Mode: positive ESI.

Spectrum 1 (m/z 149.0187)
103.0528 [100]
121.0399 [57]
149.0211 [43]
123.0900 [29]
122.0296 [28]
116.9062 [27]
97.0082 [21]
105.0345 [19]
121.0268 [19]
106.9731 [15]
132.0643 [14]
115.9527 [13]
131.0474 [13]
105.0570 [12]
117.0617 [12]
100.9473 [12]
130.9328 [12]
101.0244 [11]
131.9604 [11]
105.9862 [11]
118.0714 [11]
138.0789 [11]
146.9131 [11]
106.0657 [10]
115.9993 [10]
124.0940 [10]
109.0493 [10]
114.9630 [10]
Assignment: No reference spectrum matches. No formula scored well. Precursor loses C3H6 to 106.9731. tR 8.1 min.

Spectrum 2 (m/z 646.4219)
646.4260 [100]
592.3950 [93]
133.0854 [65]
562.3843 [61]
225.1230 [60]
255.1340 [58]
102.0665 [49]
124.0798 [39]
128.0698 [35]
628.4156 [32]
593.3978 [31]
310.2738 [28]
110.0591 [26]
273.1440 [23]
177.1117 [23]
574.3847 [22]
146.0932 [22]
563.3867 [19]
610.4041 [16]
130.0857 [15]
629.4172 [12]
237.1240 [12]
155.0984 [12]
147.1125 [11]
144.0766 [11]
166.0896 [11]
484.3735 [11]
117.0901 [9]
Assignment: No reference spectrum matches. No formula scored well. Precursor loses H2O to 628.4156, 2 H2O to 610.4041, 3 H2O to 592.3950, C6H10O5 to 484.3735. tR 8.1 min.

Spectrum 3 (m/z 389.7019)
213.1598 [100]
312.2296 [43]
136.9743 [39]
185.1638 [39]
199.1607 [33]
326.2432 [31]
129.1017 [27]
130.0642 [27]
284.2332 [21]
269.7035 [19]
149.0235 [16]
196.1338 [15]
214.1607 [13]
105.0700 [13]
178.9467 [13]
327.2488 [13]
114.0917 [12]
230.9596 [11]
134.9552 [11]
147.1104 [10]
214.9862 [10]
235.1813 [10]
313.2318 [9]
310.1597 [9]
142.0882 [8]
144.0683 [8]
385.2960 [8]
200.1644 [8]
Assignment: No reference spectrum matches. No formula scored well. By mass alone: 147.1104 C6H15N2O2+. tR 8.2 min.

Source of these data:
Source: Photorhabdus or Xenorhabdus
Instrument: impact
Preparation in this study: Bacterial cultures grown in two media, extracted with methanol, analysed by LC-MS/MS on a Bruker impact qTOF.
Material: bacterial culture extract
Method: Bruker impact qTOF LC-MS/MS
Extract: methanol
Title: PhotoXeno Thai screen
